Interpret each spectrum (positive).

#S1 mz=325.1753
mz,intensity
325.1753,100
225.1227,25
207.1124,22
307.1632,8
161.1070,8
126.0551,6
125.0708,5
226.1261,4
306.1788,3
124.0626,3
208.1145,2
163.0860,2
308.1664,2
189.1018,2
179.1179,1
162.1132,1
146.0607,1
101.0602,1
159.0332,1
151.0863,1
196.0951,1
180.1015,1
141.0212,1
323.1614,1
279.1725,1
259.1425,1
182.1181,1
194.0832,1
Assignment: Likely formula C16H24N2O5 ([M+H]+, ion C16H25N2O5+). This scan alone may not settle the call. (p = 0.71). RT = 174 s.
Peak assignments: 101.0602 = C5H9O2+; 124.0626 = C6H8N2O+•; 125.0708 = C6H9N2O+; 126.0551 = C6H8NO2+; 146.0607 = C9H8NO+; 151.0863 = C8H11N2O+; 161.1070 = C10H13N2+; 163.0860 = C9H11N2O+; 179.1179 = C10H15N2O+; 180.1015 = C10H14NO2+; 189.1018 = C11H13N2O+; 207.1124 = C11H15N2O2+; 225.1227 = C11H17N2O3+; 325.1753 = C16H25N2O5+ precursor

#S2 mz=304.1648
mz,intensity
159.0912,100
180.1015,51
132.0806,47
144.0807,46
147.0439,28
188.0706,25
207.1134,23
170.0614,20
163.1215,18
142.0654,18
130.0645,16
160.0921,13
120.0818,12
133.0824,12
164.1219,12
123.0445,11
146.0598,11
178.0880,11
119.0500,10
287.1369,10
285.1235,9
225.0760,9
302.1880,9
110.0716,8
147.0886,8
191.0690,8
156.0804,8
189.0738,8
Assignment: Likely formula C16H21N3O3 ([M+H]+, ion C16H22N3O3+). Likely class: Carboxylic acids and derivatives. (p = 0.82). RT = 166 s.
Ranked candidates for C16H21N3O3 [M+H]+: tryptophylvaline, CC(C)C(NC(=O)C(N)Cc1c[nH]c2ccccc12)C(=O)O, p=0.30; Val-trp, CC(C)C(N)C(=O)NC(Cc1c[nH]c2ccccc12)C(=O)O, p=0.05; CCCC(NC(=O)C(N)Cc1c[nH]c2ccccc12)C(=O)O (in silico), p=0.05; 2-(2-aminopentanoylamino)-3-(1H-indol-3-yl)propanoic acid, CCCC(N)C(=O)NC(Cc1c[nH]c2ccccc12)C(=O)O, p=0.03; none of these, p=0.57
Peak assignments: 110.0716 = C5H8N3+; 119.0500 = C8H7O+; 123.0445 = C7H7O2+; 130.0645 = C9H8N+; 132.0806 = C9H10N+; 142.0654 = C10H8N+; 144.0807 = C10H10N+; 146.0598 = C9H8NO+; 147.0439 = C9H7O2+; 156.0804 = C11H10N+; 159.0912 = C10H11N2+; 180.1015 = C10H14NO2+; 188.0706 = C11H10NO2+; 207.1134 = C11H15N2O2+

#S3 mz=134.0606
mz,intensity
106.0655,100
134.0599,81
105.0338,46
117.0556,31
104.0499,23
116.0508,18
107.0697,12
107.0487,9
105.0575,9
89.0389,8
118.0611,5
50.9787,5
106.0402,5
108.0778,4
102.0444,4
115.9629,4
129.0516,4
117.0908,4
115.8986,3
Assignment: Losses from the precursor: H2O to 116.0508, CO to 106.0655, CH2O to 104.0499. By mass alone: 106.0655 C7H8N+, 104.0499 C7H6N+, 89.0389 C7H5+. No formula scored well. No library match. RT = 175 s

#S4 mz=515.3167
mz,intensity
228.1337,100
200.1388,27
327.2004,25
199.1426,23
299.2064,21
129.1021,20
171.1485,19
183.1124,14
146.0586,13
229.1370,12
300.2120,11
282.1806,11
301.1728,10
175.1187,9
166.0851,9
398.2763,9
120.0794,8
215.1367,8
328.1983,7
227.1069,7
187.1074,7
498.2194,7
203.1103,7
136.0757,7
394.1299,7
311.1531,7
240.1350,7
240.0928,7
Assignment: Best ion formula, uncertain: C23H43N6O7+. (p = 0.57). RT = 174 s.
Peak assignments: 129.1021 = C6H13N2O+; 136.0757 = C8H10NO+; 146.0586 = C7H6N4+•; 171.1485 = C9H19N2O+; 175.1187 = C6H15N4O2+; 183.1124 = C9H15N2O2+; 187.1074 = C8H15N2O3+; 200.1388 = C9H18N3O2+; 227.1069 = C15H15O2+; 228.1337 = C10H18N3O3+; 240.0928 = C5H14N5O6+; 240.1350 = C11H18N3O3+; 282.1806 = C14H24N3O3+; 299.2064 = C14H27N4O3+; 301.1728 = C9H25N4O7+; 328.1983 = C14H26N5O4+; 398.2763 = C19H36N5O4+

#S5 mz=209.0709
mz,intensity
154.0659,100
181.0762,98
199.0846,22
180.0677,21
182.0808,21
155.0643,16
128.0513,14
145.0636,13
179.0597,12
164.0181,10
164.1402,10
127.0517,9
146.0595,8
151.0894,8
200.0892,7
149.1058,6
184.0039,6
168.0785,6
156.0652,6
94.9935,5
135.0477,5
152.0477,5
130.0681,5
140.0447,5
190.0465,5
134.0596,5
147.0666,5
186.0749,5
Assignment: Likely formula C13H8N2O ([M+H]+, ion C13H9N2O+). (p = 0.88). RT = 180 s.
Peak assignments: 154.0659 = C11H8N+; 179.0597 = C12H7N2+; 180.0677 = C12H8N2+•; 181.0762 = C12H9N2+

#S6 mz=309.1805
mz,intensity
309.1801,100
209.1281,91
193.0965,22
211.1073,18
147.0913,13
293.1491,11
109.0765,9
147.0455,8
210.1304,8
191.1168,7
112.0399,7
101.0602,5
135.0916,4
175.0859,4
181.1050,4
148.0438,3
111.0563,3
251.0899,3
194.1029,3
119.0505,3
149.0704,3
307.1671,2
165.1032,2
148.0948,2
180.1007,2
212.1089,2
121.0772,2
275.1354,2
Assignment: Best ion formula, uncertain: C16H25N2O4+. This spectrum alone may not be enough to confirm it. (p = 0.57). RT = 167 s.
Ranked candidates for C16H24N2O4 [M+H]+: CC(=O)NC(C(=O)NC(CO)Cc1ccc(O)cc1)C(C)C (in silico), p=0.10; none of these, p=0.90
Peak assignments: 101.0602 = C5H9O2+; 109.0765 = C6H9N2+; 112.0399 = C5H6NO2+; 135.0916 = C8H11N2+; 147.0913 = C9H11N2+; 175.0859 = C10H11N2O+; 191.1168 = C11H15N2O+; 193.0965 = C10H13N2O2+; 209.1281 = C11H17N2O2+; 211.1073 = C10H15N2O3+; 293.1491 = C15H21N2O4+; 309.1801 = C16H25N2O4+ precursor

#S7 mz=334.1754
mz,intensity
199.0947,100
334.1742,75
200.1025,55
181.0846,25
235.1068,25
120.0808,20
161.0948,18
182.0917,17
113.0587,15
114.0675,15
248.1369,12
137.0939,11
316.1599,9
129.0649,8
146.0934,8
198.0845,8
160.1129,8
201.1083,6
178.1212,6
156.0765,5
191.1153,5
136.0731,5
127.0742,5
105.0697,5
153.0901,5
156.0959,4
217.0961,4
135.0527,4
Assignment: Best ion formula, uncertain: C17H24N3O4+. (p = 0.56). RT = 180 s.
Peak assignments: 105.0697 = C8H9+; 120.0808 = C8H10N+; 129.0649 = C5H9N2O2+; 137.0939 = C7H11N3+•; 153.0901 = C9H13O2+; 156.0765 = C6H10N3O2+; 160.1129 = C11H14N+; 161.0948 = C9H11N3+•; 181.0846 = C8H11N3O2+•; 182.0917 = C8H12N3O2+; 199.0947 = C8H13N3O3+•; 200.1025 = C8H14N3O3+; 217.0961 = C12H13N2O2+; 235.1068 = C12H15N2O3+; 334.1742 = C17H24N3O4+ precursor

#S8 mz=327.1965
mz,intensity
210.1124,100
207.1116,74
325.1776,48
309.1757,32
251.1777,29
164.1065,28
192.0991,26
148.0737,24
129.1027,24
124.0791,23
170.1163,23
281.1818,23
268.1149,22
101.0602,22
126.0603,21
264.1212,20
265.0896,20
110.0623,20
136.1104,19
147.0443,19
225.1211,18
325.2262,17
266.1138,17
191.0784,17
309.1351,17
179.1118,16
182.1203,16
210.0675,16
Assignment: By mass alone: 129.1027 C6H13N2O+, 101.0602 C5H9O2+. No formula scored well. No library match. RT = 162 s

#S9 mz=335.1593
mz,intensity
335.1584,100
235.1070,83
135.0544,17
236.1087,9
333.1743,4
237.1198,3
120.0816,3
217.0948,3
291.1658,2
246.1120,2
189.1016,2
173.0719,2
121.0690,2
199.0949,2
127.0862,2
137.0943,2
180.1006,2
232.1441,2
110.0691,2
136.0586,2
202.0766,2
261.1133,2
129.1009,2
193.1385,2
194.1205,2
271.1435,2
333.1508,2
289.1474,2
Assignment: Likely formula C17H22N2O5 ([M+H]+, ion C17H23N2O5+). This scan alone may not settle the call. (p = 0.77). RT = 176 s.
Peak assignments: 135.0544 = C7H7N2O+; 235.1070 = C12H15N2O3+; 335.1584 = C17H23N2O5+ precursor

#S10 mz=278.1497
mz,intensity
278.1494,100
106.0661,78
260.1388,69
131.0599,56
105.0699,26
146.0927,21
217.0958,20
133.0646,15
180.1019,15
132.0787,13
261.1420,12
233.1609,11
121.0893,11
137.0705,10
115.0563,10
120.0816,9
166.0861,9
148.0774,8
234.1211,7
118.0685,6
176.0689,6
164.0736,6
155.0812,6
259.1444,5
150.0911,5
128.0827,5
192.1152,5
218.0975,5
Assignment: Best ion formula, uncertain: C14H20N3O3+. (p = 0.77). RT = 167 s.
Peak assignments: 105.0699 = C8H9+; 120.0816 = C8H10N+; 121.0893 = C8H11N+•; 131.0599 = C8H7N2+; 137.0705 = C7H9N2O+; 146.0927 = C5H12N3O2+; 150.0911 = C9H12NO+; 155.0812 = C7H11N2O2+; 166.0861 = C9H12NO2+; 180.1019 = C10H14NO2+; 217.0958 = C12H13N2O2+; 260.1388 = C14H18N3O2+; 278.1494 = C14H20N3O3+ precursor

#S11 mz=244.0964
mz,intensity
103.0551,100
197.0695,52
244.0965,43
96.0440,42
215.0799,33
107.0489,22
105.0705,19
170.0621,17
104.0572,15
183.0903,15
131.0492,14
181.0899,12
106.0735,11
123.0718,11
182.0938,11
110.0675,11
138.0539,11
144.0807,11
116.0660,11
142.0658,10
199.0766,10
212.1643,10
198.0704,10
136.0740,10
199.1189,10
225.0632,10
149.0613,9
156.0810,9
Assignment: Best ion formula, uncertain: C14H14NO3+. RT = 160 s

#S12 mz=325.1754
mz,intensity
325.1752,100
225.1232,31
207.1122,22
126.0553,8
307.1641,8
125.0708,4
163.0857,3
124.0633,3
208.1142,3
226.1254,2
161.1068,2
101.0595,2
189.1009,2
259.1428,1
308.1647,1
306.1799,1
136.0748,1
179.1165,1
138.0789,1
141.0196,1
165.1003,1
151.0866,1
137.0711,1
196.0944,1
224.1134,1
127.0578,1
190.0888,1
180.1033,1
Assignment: Likely formula C16H24N2O5 ([M+H]+, ion C16H25N2O5+). This scan alone may not settle the call. (p = 0.74). RT = 175 s.
Peak assignments: 101.0595 = C5H9O2+; 125.0708 = C6H9N2O+; 126.0553 = C6H8NO2+; 161.1068 = C10H13N2+; 163.0857 = C9H11N2O+; 207.1122 = C11H15N2O2+; 225.1232 = C11H17N2O3+; 259.1428 = C15H19N2O2+; 307.1641 = C16H23N2O4+; 325.1752 = C16H25N2O5+ precursor

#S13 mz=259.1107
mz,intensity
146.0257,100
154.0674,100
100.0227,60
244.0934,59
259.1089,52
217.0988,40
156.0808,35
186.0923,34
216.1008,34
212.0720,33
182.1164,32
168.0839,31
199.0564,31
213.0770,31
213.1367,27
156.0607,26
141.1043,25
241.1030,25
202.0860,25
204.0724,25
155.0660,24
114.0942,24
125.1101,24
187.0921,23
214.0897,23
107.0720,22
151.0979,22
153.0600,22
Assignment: Losses from the precursor: CH3NO to 214.0897. No formula scored well. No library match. RT = 168 s

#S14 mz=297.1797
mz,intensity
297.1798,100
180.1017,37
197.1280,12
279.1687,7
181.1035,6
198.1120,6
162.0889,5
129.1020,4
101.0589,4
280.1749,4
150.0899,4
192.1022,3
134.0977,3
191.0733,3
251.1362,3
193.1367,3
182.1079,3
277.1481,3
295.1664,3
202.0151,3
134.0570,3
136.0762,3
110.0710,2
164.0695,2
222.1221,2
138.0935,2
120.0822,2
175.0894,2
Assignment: Likely formula C15H24N2O4 ([M+H]+, ion C15H25N2O4+). (p = 0.83). RT = 177 s.
Peak assignments: 101.0589 = C5H9O2+; 129.1020 = C6H13N2O+; 136.0762 = C8H10NO+; 180.1017 = C10H14NO2+; 192.1022 = C11H14NO2+; 197.1280 = C10H17N2O2+; 198.1120 = C10H16NO3+; 279.1687 = C15H23N2O3+; 297.1798 = C15H25N2O4+ precursor

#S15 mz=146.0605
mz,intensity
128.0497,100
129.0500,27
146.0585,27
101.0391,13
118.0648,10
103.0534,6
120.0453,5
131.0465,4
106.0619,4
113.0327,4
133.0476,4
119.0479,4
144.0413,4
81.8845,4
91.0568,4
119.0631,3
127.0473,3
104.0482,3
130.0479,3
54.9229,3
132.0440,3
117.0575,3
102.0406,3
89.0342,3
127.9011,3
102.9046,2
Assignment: Best ion formula, uncertain: C9H8NO+. This scan alone may not settle the call. (p = 0.86). RT = 171 s.
Peak assignments: 101.0391 = C8H5+; 103.0534 = C8H7+; 118.0648 = C8H8N+; 120.0453 = C7H6NO+; 128.0497 = C9H6N+; 146.0585 = C9H8NO+ precursor

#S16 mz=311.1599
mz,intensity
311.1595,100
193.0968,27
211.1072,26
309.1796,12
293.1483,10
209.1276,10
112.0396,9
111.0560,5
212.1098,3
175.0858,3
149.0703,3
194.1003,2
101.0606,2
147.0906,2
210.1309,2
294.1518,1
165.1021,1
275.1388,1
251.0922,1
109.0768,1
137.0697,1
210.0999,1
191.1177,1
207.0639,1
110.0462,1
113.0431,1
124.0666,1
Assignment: Best ion formula, uncertain: C15H23N2O5+. (p = 0.59). RT = 164 s.
Peak assignments: 101.0606 = C5H9O2+; 111.0560 = C5H7N2O+; 112.0396 = C5H6NO2+; 149.0703 = C8H9N2O+; 165.1021 = C9H13N2O+; 175.0858 = C10H11N2O+; 193.0968 = C10H13N2O2+; 209.1276 = C11H17N2O2+; 211.1072 = C10H15N2O3+; 251.0922 = C13H15O5+; 275.1388 = C15H19N2O3+; 293.1483 = C15H21N2O4+; 311.1595 = C15H23N2O5+ precursor

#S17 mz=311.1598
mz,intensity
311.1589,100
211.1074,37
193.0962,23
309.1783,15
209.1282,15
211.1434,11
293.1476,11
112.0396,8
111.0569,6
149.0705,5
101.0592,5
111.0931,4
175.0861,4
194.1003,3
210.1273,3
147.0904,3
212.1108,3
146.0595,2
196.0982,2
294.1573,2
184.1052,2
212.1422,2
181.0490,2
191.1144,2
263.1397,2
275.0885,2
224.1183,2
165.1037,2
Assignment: Likely formula C15H22N2O5 ([M+H]+, ion C15H23N2O5+). This scan alone may not settle the call. (p = 0.72). RT = 161 s.
Peak assignments: 101.0592 = C5H9O2+; 112.0396 = C5H6NO2+; 146.0595 = C9H8NO+; 149.0705 = C8H9N2O+; 175.0861 = C10H11N2O+; 181.0490 = C9H9O4+; 193.0962 = C10H13N2O2+; 209.1282 = C11H17N2O2+; 211.1074 = C10H15N2O3+; 211.1434 = C11H19N2O2+; 263.1397 = C14H19N2O3+; 311.1589 = C15H23N2O5+ precursor

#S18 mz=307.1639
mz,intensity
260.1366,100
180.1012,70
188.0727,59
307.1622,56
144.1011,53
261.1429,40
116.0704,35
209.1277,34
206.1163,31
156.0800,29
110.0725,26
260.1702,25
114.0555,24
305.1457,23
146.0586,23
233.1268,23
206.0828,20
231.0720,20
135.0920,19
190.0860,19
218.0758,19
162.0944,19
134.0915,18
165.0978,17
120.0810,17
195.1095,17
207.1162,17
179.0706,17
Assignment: By mass alone: 156.0800 C11H10N+, 135.0920 C8H11N2+, 120.0810 C8H10N+, 116.0704 C5H10NO2+, 114.0555 C5H8NO2+. Often a marker: 120.0810 (phenylalanine immonium); isomers are possible. No formula scored well. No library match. RT = 177 s

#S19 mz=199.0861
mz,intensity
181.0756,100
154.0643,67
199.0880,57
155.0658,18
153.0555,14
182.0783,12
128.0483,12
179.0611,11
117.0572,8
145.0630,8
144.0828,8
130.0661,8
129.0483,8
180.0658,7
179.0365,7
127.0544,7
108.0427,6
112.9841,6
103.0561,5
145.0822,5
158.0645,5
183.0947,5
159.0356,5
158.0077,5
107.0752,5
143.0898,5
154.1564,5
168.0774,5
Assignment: Likely formula C12H10N2O ([M+H]+, ion C12H11N2O+). This scan alone may not settle the call. (p = 0.88). RT = 182 s.
Peak assignments: 127.0544 = C10H7+; 154.0643 = C11H8N+; 181.0756 = C12H9N2+; 199.0880 = C12H11N2O+ precursor

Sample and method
Species: Homo sapiens
Instrument: maXis
Preparation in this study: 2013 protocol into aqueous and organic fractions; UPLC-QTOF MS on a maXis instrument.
Method: aqueous extract, maXis
Material: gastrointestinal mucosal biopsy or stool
Dataset: Human dataset
Tags: Human, Gastrointestinal tract
